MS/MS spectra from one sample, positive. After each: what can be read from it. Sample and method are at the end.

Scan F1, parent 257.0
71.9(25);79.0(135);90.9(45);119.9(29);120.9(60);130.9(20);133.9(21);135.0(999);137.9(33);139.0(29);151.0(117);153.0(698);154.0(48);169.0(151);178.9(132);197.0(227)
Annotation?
Likely inorganic or metal-containing ion. Confidence 0.80. RT 37 s.

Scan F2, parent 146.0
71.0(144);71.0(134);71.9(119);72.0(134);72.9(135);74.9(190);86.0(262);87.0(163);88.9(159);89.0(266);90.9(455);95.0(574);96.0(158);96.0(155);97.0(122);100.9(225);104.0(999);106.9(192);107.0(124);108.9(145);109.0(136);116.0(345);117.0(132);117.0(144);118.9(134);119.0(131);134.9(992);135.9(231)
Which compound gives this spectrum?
Likely inorganic or metal-containing ion. This scan alone may not settle the call. Confidence 0.67. RT 46 s.

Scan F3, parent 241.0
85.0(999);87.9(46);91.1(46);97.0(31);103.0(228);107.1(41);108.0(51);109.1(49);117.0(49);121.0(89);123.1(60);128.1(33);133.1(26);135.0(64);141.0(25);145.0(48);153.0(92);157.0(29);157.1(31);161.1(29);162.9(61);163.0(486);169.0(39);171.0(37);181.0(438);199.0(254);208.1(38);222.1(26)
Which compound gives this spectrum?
Likely inorganic or metal-containing ion. Confidence 0.80. RT 109 s.

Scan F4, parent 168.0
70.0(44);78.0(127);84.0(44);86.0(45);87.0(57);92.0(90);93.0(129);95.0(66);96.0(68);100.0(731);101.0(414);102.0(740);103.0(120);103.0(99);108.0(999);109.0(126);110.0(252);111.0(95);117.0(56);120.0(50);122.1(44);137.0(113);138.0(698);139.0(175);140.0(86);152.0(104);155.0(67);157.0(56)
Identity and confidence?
Reads as magnesium adduct ion (MgC5H8N2OS+). Confidence 0.67. RT 117 s.

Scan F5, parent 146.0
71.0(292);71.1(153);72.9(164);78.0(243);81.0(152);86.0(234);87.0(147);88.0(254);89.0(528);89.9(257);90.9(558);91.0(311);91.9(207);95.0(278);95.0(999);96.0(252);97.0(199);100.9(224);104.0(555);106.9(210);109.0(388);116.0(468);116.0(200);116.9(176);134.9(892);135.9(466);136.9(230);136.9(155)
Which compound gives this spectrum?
Likely inorganic or metal-containing ion. This scan alone may not settle the call. Confidence 0.78. RT 122 s.

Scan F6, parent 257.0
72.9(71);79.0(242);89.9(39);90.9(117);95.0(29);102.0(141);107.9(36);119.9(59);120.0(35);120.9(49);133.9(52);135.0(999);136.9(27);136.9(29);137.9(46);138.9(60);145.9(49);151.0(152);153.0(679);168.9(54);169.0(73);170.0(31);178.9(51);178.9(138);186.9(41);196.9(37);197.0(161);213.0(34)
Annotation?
Likely inorganic or metal-containing ion. Confidence 0.80. RT 127 s.

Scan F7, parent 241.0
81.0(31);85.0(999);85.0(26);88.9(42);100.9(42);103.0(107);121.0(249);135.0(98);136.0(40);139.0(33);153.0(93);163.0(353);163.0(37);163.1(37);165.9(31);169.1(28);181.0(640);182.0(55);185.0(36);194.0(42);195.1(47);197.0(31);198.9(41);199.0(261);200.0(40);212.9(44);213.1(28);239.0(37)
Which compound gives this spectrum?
Likely inorganic or metal-containing ion. Confidence 0.80. RT 163 s.

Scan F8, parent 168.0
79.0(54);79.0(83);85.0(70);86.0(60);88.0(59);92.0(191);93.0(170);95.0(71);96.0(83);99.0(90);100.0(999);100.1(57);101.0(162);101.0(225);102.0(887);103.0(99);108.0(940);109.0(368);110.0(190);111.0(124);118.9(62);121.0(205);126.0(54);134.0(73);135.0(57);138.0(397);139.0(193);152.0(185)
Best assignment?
Reads as magnesium adduct ion (MgC5H8N2OS+). Confidence 0.67. RT 169 s.

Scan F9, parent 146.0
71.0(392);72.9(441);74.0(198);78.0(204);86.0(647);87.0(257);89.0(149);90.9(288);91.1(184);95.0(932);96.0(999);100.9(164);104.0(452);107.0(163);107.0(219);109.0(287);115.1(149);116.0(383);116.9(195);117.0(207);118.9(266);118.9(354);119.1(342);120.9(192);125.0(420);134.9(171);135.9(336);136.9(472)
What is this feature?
Likely inorganic or metal-containing ion. This scan alone may not settle the call. Confidence 0.72. RT 180 s.

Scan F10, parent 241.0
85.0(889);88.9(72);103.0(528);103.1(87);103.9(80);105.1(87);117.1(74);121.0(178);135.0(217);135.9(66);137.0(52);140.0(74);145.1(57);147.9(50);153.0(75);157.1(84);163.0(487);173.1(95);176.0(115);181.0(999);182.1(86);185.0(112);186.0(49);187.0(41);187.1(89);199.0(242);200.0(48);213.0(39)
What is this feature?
Likely inorganic or metal-containing ion. This scan alone may not settle the call. Confidence 0.73. RT 185 s.

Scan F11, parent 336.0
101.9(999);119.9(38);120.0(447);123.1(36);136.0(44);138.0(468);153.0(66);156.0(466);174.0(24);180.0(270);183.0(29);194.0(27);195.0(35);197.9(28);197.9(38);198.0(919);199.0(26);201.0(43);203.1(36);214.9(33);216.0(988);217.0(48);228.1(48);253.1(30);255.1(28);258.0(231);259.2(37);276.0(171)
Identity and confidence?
Likely inorganic or metal-containing ion. Confidence 0.80. RT 188 s.

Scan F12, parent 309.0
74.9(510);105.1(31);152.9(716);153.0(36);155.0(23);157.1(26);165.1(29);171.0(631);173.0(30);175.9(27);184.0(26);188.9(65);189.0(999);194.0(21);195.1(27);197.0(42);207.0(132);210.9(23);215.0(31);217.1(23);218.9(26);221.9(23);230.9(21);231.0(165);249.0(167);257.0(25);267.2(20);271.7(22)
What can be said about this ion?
Likely inorganic or metal-containing ion. Confidence 0.80. RT 188 s.

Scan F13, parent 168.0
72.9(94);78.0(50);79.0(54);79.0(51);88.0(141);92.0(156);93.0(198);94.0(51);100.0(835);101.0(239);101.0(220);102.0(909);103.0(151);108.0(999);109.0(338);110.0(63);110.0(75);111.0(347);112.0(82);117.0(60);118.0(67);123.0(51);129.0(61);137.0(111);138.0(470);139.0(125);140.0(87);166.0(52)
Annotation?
Reads as magnesium adduct ion (MgC5H8N2OS+). Confidence 0.67. RT 200 s.

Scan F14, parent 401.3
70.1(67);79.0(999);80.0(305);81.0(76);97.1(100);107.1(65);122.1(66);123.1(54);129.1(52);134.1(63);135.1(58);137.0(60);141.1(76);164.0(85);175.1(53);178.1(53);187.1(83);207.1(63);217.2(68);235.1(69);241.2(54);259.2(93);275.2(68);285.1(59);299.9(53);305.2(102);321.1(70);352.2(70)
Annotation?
Ion formula probably C25H37O4+. This scan alone may not settle the call. RT 208 s.

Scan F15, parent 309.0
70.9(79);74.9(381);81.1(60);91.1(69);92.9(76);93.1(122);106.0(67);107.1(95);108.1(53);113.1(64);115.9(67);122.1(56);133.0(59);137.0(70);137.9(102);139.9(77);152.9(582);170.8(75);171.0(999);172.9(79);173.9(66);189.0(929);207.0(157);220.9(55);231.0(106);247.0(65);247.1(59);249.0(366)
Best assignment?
Likely inorganic or metal-containing ion. Confidence 0.80. RT 217 s.

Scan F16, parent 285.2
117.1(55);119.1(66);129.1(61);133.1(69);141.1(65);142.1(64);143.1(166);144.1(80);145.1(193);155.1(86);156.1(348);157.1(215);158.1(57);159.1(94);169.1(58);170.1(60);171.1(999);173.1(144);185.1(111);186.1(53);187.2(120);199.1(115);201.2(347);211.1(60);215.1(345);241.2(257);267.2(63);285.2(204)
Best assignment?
Ion formula probably C20H29O+. Confidence 0.84. RT 220 s.

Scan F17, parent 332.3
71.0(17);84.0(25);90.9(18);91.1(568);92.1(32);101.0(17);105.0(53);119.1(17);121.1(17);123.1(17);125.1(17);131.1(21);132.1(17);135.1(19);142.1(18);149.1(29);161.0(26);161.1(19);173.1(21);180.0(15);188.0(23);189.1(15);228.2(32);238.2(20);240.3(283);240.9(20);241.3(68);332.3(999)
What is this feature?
[M]+ of C23H42N; a weak lead is Benzyl-dimethyl-tetradecylammonium, CCCCCCCCCCCCCC[N+](C)(C)Cc1ccccc1 or something close to it. Confidence 0.56. RT 238 s.
Ranked candidates for C23H42N [M]+: Benzyl-dimethyl-tetradecylammonium, CCCCCCCCCCCCCC[N+](C)(C)Cc1ccccc1, p=56%; none of these, p=44%

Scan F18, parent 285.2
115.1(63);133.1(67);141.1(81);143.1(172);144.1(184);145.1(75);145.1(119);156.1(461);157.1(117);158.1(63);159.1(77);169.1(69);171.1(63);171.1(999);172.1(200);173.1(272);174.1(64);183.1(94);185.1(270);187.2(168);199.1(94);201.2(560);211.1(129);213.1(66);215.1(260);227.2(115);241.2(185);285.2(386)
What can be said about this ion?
Ion formula probably C20H29O+. Confidence 0.84. RT 246 s.

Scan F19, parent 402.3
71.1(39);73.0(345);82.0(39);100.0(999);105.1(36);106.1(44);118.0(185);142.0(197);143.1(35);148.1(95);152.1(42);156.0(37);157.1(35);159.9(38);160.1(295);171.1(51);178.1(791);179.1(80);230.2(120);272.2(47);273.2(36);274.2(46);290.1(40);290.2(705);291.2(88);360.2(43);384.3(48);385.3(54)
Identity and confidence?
Tentatively CCCCC(CC)COC(=O)CCN(O)CCC(=O)OCC(CC)CCCC (C22H43NO5, [M+H]+). Confidence 0.51. RT 281 s.
Ranked candidates for C22H43NO5 [M+H]+: CCCCC(CC)COC(=O)CCN(O)CCC(=O)OCC(CC)CCCC, p=51%; none of these, p=49%

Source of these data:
Acquired on: Maxis II HD Bruker q-TOF
Run type: standard
Dataset: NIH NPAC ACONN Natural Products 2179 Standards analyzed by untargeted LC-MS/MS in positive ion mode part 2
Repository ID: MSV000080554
